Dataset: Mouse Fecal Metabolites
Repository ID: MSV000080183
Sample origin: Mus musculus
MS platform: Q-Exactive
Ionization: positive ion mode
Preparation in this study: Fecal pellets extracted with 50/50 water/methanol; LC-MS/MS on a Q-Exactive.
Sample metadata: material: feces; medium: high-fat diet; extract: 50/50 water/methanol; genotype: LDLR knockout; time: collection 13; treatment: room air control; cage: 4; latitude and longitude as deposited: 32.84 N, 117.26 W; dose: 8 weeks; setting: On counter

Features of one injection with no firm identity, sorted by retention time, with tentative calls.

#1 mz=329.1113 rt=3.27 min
81.070 29 C6H9+
83.086 46 C6H11+
95.085 34 C7H11+
107.086 29 C8H11+
109.101 25
121.101 22 C9H13+
131.086 34 C10H11+
133.102 23 C10H13+
135.082 21
145.101 100 C11H13+
147.082 26
147.119 26
159.117 25
161.096 20 C11H13O+
211.112 49 C15H15O+
239.143 20
267.174 57
269.123 37
283.168 26
285.184 57
295.173 21
313.184 25
Interpretation: Ion C17H17N2O5+, likely [M+H]+ of C17H16N2O5; structure open. A better scan would help confirm this. Confidence 0.72.

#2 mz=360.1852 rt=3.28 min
81.070 13 C6H9+
95.085 20 C7H11+
109.065 27 C7H9O+
119.086 15 C9H11+
121.101 13 C9H13+
126.022 100 C2H8NO3S+
133.101 34 C10H13+
149.133 56 C11H17+
151.076 20 C9H11O2+
173.133 42 C13H17+
175.148 17 C13H19+
188.073 16 C8H14NO2S+
189.164 37 C14H21+
193.123 38 C12H17O2+
217.159 36 C15H21O+
222.079 18 C8H16NO4S+
235.133 27 C14H19O3+
235.169 62 C15H23O2+
236.173 13
276.090 66 C11H18NO5S+ (C6H12 lost)
296.177 13
360.190 17
Interpretation: Ion C17H30NO5S+, likely [M+H]+ of C17H29NO5S; structure open. Confidence 0.71.

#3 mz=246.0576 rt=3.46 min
81.071 2
86.096 11
95.086 4
109.103 4
119.087 2
124.087 37
131.087 4
145.103 2
159.083 5
163.077 7
173.084 2
180.083 5
201.166 4
204.048 15 C11H10NOS+ (C2H2O lost)
205.086 8
212.071 26 C13H10NO2+ (H2S lost)
213.077 9
228.048 36 C13H10NOS+ (H2O lost)
229.034 3
229.055 6 C13H11NOS+•
231.038 2
246.058 100 C13H12NO2S+ precursor
Interpretation: Ion C13H12NO2S+, likely [M+H]+ of C13H11NO2S; structure open. Confidence 0.83.

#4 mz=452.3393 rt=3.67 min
81.070 19 C6H9+
93.070 15 C7H9+
95.085 27 C7H11+
101.060 15 C5H9O2+
105.070 19 C8H9+
107.085 41 C8H11+
109.101 17 C8H13+
119.086 27 C9H11+
121.101 21 C9H13+
133.101 38 C10H13+
145.101 25 C11H13+
147.117 31 C11H15+
159.117 31 C12H15+
161.132 22 C12H17+
199.148 17 C15H19+
213.164 32 C16H21+
247.169 18 C16H23O2+
261.184 31 C17H25O2+
311.130 17
355.263 100 C24H35O2+ (C2H11NO3 lost)
356.266 24
373.273 24 C24H37O3+ (C2H9NO2 lost)
Interpretation: Ion formula probably C26H46NO5+. Confidence 0.74.

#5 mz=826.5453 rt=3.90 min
209.133 10 C16H17+
213.167 4
227.143 8 C16H19O+
229.158 10 C16H21O+
311.205 3
323.236 33 C23H31O+
324.240 8
333.220 11 C24H29O+
341.247 14 C23H33O2+
342.258 3
351.232 49 C24H31O2+
352.235 13
353.252 4
369.242 78 C24H33O3+
370.246 22
387.184 4
387.253 100 C24H35O4+
388.256 26
389.263 4
405.264 92 C24H37O5+
406.267 21
447.348 6 C28H47O4+
Interpretation: Ion C48H76NO10+, likely [2M+NH4]+ of C24H36O5; structure open. This ion alone may not settle the call. Confidence 0.85.

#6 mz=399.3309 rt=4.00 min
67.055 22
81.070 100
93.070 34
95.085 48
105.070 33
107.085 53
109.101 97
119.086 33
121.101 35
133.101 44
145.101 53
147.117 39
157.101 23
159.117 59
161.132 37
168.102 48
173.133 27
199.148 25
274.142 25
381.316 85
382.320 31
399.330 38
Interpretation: By mass alone: 173.133 C13H17+, 161.132 C12H17+, 159.117 C12H15+, 157.101 C12H13+, 147.117 C11H15+, 145.101 C11H13+, 133.101 C10H13+, 121.101 C9H13+, 119.086 C9H11+, 109.101 C8H13+, 107.085 C8H11+, 105.070 C8H9+, 95.085 C7H11+, 93.070 C7H9+, 81.070 C6H9+, 67.055 C5H7+.

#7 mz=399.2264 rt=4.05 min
81.070 23 C6H9+
95.086 18 C7H11+
107.049 27 C7H7O+
107.085 24 C8H11+
108.081 17 C7H10N+
109.101 26 C8H13+
119.086 14 C9H11+
121.101 12 C9H13+
133.101 15 C10H13+
145.101 17 C11H13+
147.117 16 C11H15+
150.091 17 C9H12NO+
159.117 18 C12H15+
161.133 13 C12H17+
168.102 100 C9H14NO2+
169.105 11
214.122 16 C14H16NO+
274.143 50 C16H20NO3+
275.179 15 C21H23+
293.185 28 C16H25N2O3+
381.318 23
399.227 16 C23H31N2O4+ precursor
Interpretation: Ion formula probably C23H31N2O4+. A better scan would help confirm this. Confidence 0.72.

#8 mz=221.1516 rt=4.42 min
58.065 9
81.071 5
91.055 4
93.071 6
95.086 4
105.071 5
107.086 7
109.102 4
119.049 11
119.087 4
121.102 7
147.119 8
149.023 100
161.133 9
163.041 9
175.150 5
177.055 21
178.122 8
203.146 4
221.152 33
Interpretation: By mass alone: 58.065 C3H8N+.

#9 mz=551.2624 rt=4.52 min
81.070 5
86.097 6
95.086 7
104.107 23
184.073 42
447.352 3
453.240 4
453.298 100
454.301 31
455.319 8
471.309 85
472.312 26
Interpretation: Mass differences fit SO3 to 471.309. By mass alone: 104.107 C5H14NO+, 95.086 C7H11+, 86.097 C5H12N+. Often a marker: 104.107 (choline); isomers are possible.

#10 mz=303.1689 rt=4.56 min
81.070 4 C6H9+
95.086 4
109.102 3
113.061 6 C6H9O2+
124.076 27 C7H10NO+
133.103 3
138.093 4
147.119 4
161.060 5 C10H9O2+
180.102 100 C10H14NO2+
181.106 14
303.171 3 C17H23N2O3+ precursor
Interpretation: Ion formula probably C17H23N2O3+. Confidence 0.53.

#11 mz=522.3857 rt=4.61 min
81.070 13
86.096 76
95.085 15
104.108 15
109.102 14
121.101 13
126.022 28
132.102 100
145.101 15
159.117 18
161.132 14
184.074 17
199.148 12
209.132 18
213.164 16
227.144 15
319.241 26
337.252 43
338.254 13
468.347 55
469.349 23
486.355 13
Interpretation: By mass alone: 161.132 C12H17+, 159.117 C12H15+, 145.101 C11H13+, 121.101 C9H13+, 109.102 C8H13+, 104.108 C5H14NO+, 95.085 C7H11+, 86.096 C5H12N+, 81.070 C6H9+.

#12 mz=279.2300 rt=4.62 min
57.070 30 C4H9+
67.054 66 C5H7+
69.070 30 C5H9+
81.070 100 C6H9+
83.086 16 C6H11+
91.055 21
93.071 21 C7H9+
95.086 96 C7H11+
105.071 20
107.087 22 C8H11+
109.101 43 C8H13+
113.097 17 C7H13O+
117.071 17
119.087 20
121.101 31 C9H13+
123.118 21
133.103 17
135.118 16
137.134 16
149.023 40
233.136 17
279.231 39 C16H32NaO2+ precursor
Interpretation: Tentatively the lipid FA 16:0 (C16H32O2, [M+Na]+). This ion alone may not settle the call. Confidence 0.56.

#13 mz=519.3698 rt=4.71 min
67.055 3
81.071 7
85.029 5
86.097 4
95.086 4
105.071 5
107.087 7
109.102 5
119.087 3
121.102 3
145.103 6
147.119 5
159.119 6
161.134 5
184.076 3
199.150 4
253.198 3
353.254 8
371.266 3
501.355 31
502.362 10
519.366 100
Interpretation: By mass alone: 121.102 C9H13+, 119.087 C9H11+, 109.102 C8H13+, 107.087 C8H11+, 105.071 C8H9+, 95.086 C7H11+, 86.097 C5H12N+, 85.029 C4H5O2+, 81.071 C6H9+, 67.055 C5H7+.

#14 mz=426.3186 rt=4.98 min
69.071 5 C5H9+
81.070 9 C6H9+
83.086 4
93.071 4
95.086 8 C7H11+
107.087 5 C8H11+
109.101 8 C8H13+
121.103 5
123.117 5 C9H15+
133.103 4
135.119 4
145.103 4
147.119 4
149.096 100 C10H13O+
150.100 6
159.119 5
165.093 5
189.130 4
355.263 16 C24H35O2+ (H9NO3 lost)
356.272 5
373.274 16 C24H37O3+ (2 H2O + NH3 lost)
374.283 5
Interpretation: [M+NH4]+ of C24H40O5; a weak lead is cholic acid, CC(CCC(=O)O)C1CCC2C3C(O)CC4CC(O)CCC4(C)C3CC(O)C12C or something close to it. Likely class: Steroids and steroid derivatives. Confidence 0.58.

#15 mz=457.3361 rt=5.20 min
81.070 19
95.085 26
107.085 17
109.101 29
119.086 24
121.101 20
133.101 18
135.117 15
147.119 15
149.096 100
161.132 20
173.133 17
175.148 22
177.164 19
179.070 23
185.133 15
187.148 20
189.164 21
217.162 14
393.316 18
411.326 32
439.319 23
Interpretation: By mass alone: 173.133 C13H17+, 161.132 C12H17+, 135.117 C10H15+, 133.101 C10H13+, 121.101 C9H13+, 119.086 C9H11+, 109.101 C8H13+, 107.085 C8H11+, 95.085 C7H11+, 81.070 C6H9+.

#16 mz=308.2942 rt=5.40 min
55.055 28 C4H7+
57.070 32 C4H9+
67.055 57 C5H7+
69.070 62 C5H9+
71.086 29 C5H11+
81.070 85 C6H9+
83.086 56 C6H11+
93.070 26 C7H9+
95.085 100 C7H11+
97.101 53 C7H13+
107.086 26 C8H11+
109.101 61 C8H13+
119.085 23 C9H11+
121.101 33 C9H13+
123.117 32 C9H15+
133.101 25 C10H13+
135.117 28 C10H15+
147.117 21 C11H15+
161.132 22 C12H17+
273.257 25 C20H33+ (H2O + NH3 lost)
291.267 40 C20H35O+ (NH3 lost)
308.294 22 C20H38NO+ precursor
Interpretation: Tentatively the lipid FA 20:2 amide (C20H37NO, [M+H]+). Confidence 0.58.

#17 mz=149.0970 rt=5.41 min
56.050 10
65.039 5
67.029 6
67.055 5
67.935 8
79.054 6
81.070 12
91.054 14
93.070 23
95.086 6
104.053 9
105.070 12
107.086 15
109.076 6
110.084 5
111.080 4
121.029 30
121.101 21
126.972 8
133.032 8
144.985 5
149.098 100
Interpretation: Mass differences fit CO to 121.101, C2H2O to 107.086. By mass alone: 121.101 C9H13+, 107.086 C8H11+, 105.070 C8H9+, 95.086 C7H11+, 93.070 C7H9+, 91.054 C7H7+, 81.070 C6H9+, 79.054 C6H7+, 67.055 C5H7+, 65.039 C5H5+. Often a marker: 91.054 (benzyl or tropylium); isomers are possible.

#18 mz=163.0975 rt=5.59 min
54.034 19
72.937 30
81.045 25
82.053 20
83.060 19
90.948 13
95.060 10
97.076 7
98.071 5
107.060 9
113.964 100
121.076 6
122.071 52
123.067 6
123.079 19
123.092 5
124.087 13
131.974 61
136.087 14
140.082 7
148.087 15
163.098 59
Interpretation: Composition C8H11N4+; not identified further.

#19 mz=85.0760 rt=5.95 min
56.050 8 C3H6N+ (CH3N lost)
57.045 3 C2H5N2+ (C2H4 lost)
57.053 10
58.066 20 C3H8N+ (HCN lost)
59.069 1
68.050 23 C4H6N+ (NH3 lost)
69.058 2
69.070 1
70.065 2
85.076 100 C4H9N2+ precursor
Interpretation: Ion C4H9N2+, likely [M+H]+ of C4H8N2; structure open. Confidence 0.86.

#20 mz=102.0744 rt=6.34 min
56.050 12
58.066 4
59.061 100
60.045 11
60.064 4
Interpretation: Ion formula probably C4H9N2O+. What was isolated is the M+1 isotope of that ion. Confidence 0.51.

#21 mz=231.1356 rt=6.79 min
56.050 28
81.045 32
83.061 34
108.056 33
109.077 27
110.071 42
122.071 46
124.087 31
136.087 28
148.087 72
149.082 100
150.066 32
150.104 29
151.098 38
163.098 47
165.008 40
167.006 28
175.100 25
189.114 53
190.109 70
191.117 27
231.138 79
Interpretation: Candidate ion formulas, none certain: C11H15N6+ (78% of fragment height). By mass alone: 83.061 C4H7N2+, 81.045 C4H5N2+, 56.050 C3H6N+.

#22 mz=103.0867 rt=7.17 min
53.998 5
55.018 21 C3H3O+ (CH8N2 lost)
56.050 36 C3H6N+ (CH5NO lost)
58.066 16 C3H8N+ (CH3NO lost)
59.061 100 C2H7N2+ (C2H4O lost)
60.045 23 C2H6NO+ (C2H5N lost)
60.058 6
60.064 23
60.081 10 C3H10N+ (HNCO lost)
61.040 9
62.929 38
63.011 13
64.019 37
72.045 4 C3H6NO+ (CH5N lost)
72.081 4
74.060 4
81.021 7
84.081 3
85.076 6 C4H9N2+ (H2O lost)
86.060 5 C4H8NO+ (NH3 lost)
86.096 16
103.087 4 C4H11N2O+ precursor
Interpretation: Ion C4H11N2O+, likely [M+H]+ of C4H10N2O; structure open. Confidence 0.82.
